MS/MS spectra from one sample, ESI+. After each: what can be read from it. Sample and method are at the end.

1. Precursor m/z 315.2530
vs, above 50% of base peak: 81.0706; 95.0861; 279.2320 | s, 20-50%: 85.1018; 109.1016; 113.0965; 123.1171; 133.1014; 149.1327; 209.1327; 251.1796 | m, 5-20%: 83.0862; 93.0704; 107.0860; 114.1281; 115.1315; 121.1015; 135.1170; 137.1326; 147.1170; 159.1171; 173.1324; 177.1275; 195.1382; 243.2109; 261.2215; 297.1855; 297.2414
Precursor loses 2 H2O to 279.2320, 3 H2O to 261.2215. Main product ions: 279.2320 C18H31O2+, 95.0861 C7H11+. Ion C18H35O4+, likely [M+H]+ of C18H34O4; structure open. Confidence 0.78. Retention 6.5 min.
Possible structures for C18H34O4 [M+H]+ (probability): 18-hydroxy-(9,10)-epoxy-octadecanoate, O=C(O)CCCCCCCC1OC1CCCCCCCCO 10% | other 90%

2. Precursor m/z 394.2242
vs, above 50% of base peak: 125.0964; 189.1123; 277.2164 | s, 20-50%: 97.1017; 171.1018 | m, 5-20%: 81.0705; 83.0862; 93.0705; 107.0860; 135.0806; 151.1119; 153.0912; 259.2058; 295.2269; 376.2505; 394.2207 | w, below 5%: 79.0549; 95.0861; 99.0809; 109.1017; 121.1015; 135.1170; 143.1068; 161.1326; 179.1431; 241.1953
Low-mass fragments fit 171.1018 C9H15O3+, 125.0964 C8H13O+, 107.0860 C8H11+, 97.1017 C7H13+, 83.0862 C6H11+. Formula candidates: C21H32NO6+, score 0.38. Retention 6.5 min.

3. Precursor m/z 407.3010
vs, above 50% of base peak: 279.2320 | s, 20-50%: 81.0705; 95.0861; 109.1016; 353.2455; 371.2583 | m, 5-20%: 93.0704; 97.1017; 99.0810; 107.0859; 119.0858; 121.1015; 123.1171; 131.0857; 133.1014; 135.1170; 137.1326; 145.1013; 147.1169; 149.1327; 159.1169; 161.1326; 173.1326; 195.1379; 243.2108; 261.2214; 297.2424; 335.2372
Assigned ions: 279.2320 C18H31O2+, 109.1016 C8H13+, 95.0861 C7H11+, 81.0705 C6H9+. Ion C21H43O7+, likely [M+H]+ of C21H42O7; structure open. Confidence 0.74. Retention 6.4 min.

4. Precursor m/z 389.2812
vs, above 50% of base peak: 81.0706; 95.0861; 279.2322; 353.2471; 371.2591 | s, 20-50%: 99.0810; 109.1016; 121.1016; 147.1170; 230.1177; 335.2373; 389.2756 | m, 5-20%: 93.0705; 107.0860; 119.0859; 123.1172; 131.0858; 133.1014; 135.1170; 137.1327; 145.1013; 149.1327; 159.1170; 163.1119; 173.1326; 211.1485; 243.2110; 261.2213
Low-mass fragments fit 147.1170 C11H15+, 109.1016 C8H13+, 99.0810 C6H11O+, 95.0861 C7H11+, 81.0706 C6H9+. Retention 6.5 min.

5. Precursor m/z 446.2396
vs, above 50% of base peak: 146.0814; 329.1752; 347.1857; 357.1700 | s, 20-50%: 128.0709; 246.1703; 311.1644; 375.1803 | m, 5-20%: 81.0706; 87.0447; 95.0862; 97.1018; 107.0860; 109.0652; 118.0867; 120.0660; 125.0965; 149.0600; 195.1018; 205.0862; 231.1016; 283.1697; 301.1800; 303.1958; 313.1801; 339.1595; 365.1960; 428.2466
Low-mass fragments fit 146.0814 C6H12NO3+, 128.0709 C6H10NO2+, 125.0965 C8H13O+, 120.0660 C4H10NO3+, 118.0867 C5H12NO2+. Formula candidates: C21H36NO9+, score 0.79. Retention 6.6 min.

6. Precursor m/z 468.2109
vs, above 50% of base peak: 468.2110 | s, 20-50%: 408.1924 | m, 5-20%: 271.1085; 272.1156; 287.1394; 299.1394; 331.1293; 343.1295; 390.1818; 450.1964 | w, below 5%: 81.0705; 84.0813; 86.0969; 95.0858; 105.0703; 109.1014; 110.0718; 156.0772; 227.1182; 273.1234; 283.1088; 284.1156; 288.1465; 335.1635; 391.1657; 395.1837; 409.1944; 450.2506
Low-mass fragments fit 156.0772 C6H10N3O2+, 110.0718 C5H8N3+, 81.0705 C6H9+. Formula candidates: C23H31N3NaO6+, score 0.27. Retention 6.5 min.

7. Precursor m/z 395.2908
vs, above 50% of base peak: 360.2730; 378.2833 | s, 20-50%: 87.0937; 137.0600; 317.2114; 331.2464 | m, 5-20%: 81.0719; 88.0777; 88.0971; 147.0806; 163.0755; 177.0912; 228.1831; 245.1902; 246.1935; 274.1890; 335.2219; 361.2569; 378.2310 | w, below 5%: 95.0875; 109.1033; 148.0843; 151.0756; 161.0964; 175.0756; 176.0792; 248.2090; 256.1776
Composition C22H39N2O4+; not identified further. This scan alone may not settle the call. Much of the strong signal is not assigned to this ion. Retention 6.6 min.

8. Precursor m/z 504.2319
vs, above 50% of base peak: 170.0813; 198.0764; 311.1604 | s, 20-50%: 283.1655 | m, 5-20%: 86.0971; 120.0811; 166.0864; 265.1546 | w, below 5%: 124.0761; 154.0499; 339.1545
Low-mass fragments fit 120.0811 C8H10N+, 86.0971 C5H12N+. Retention 6.4 min.

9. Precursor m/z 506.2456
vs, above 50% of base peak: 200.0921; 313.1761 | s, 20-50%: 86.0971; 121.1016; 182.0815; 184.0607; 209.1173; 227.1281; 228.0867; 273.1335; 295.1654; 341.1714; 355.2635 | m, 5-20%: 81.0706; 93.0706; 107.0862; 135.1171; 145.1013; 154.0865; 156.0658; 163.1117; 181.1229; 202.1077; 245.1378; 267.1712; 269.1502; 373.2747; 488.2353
Precursor loses H2O to 488.2353. Low-mass fragments fit 156.0658 C7H10NO3+, 154.0865 C8H12NO2+, 121.1016 C9H13+, 86.0971 C5H12N+, 81.0706 C6H9+. Retention 6.6 min.

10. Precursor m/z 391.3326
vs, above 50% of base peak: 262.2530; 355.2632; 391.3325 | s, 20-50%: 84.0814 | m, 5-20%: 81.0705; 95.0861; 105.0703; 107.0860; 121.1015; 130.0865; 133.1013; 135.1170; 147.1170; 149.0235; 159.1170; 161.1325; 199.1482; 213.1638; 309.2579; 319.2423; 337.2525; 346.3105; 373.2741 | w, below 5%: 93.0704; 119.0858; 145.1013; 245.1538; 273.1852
Low-mass fragments fit 161.1325 C12H17+, 135.1170 C10H15+, 130.0865 C6H12NO2+, 84.0814 C5H10N+, 81.0705 C6H9+. Retention 6.4 min.

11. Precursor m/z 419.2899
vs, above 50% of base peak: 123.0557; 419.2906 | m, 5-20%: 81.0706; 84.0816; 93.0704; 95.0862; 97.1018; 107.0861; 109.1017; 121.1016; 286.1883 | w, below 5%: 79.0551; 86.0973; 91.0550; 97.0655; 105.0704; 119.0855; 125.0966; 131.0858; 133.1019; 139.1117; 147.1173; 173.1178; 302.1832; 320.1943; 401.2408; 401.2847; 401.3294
Low-mass fragments fit 123.0557 C6H7N2O+, 121.1016 C9H13+, 109.1017 C8H13+, 95.0862 C7H11+, 81.0706 C6H9+. Formula candidates: C24H39N2O4+, score 0.36. Retention 6.6 min.

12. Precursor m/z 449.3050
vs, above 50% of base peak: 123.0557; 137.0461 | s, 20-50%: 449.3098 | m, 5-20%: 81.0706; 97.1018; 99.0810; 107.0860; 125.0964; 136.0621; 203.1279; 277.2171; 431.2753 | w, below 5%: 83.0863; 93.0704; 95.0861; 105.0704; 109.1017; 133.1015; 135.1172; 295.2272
Low-mass fragments fit 137.0461 C5H5N4O+, 125.0964 C8H13O+, 123.0557 C6H7N2O+, 99.0810 C6H11O+, 97.1018 C7H13+. Retention 6.6 min.

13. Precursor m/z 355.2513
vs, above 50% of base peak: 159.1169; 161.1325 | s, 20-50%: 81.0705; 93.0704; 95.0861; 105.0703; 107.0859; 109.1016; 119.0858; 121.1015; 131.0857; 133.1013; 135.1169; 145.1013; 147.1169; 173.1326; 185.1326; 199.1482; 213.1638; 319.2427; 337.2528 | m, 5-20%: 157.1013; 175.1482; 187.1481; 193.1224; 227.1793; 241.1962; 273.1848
Low-mass fragments fit 161.1325 C12H17+, 147.1169 C11H15+, 145.1013 C11H13+, 105.0703 C8H9+, 81.0705 C6H9+. Formula candidates: C19H36N2O2P+, score 0.42. Retention 6.6 min.

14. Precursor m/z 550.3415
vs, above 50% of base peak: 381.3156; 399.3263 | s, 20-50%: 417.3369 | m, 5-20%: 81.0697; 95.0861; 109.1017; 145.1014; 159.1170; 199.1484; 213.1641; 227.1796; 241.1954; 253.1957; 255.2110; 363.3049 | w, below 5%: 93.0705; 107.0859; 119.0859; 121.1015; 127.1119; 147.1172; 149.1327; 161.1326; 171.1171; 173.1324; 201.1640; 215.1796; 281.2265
Fragments: 255.2110 C19H27+, 159.1170 C12H15+, 109.1017 C8H13+. Ion C27H52NO8S+, likely [M+NH4]+ of C27H48O8S; structure open. Retention 6.6 min.

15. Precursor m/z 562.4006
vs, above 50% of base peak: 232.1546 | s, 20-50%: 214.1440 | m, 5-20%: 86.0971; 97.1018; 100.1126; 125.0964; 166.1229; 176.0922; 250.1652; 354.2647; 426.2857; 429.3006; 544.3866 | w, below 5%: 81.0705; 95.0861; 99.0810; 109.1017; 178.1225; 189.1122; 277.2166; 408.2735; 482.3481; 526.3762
Low-mass fragments fit 166.1229 C10H16NO+, 125.0964 C8H13O+, 100.1126 C6H14N+, 97.1018 C7H13+, 86.0971 C5H12N+. Retention 6.5 min.

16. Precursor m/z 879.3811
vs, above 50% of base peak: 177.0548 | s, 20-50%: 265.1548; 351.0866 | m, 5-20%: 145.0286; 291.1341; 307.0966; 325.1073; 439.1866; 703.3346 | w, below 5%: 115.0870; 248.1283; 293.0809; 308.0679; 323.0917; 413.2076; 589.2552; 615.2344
Peaks explained: 351.0866 C20H15O6+, 325.1073 C19H17O5+, 265.1548 C14H21N2O3+, 177.0548 C10H9O3+. Ion C48H55N4O12+, likely [M+H]+ of C48H54N4O12; structure open. Confidence 0.88. Retention 6.6 min.

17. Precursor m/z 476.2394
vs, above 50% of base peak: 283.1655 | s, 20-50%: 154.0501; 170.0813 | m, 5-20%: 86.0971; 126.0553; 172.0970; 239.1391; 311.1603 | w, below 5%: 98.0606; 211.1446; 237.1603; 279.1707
Low-mass fragments fit 154.0501 C7H8NO3+, 126.0553 C6H8NO2+, 86.0971 C5H12N+. Formula candidates: C24H34N3O7+, score 0.41. Retention 6.6 min.

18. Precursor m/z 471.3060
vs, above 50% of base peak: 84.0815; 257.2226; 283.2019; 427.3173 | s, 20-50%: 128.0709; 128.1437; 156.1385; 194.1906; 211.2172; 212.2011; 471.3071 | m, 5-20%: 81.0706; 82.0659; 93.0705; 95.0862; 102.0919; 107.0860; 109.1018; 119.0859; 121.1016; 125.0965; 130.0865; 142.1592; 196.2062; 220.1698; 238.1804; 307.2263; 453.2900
Precursor loses CO2 to 427.3173. Ion C24H43N2O7+, likely [M+H]+ of C24H42N2O7; structure open. This scan alone may not settle the call. Confidence 0.72. Retention 6.5 min.

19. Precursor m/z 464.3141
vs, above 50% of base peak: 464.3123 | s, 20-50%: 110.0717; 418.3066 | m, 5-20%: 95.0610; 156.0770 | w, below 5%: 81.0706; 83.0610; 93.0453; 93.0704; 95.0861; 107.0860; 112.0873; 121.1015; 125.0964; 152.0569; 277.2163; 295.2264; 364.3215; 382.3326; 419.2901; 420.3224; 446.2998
Ion formula probably C25H42N3O5+. This scan alone may not settle the call. Confidence 0.75. Retention 6.5 min.

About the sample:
Organism or sample type: Mus musculus
Mass spectrometer: Q Exactive
Preparation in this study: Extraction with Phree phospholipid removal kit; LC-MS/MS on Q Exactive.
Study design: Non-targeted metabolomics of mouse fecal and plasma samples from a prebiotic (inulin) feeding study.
Material: feces
Extract: Phree phospholipid removal kit
Treatment: inulin prebiotic
Data set: Plasma and Fecal Samples
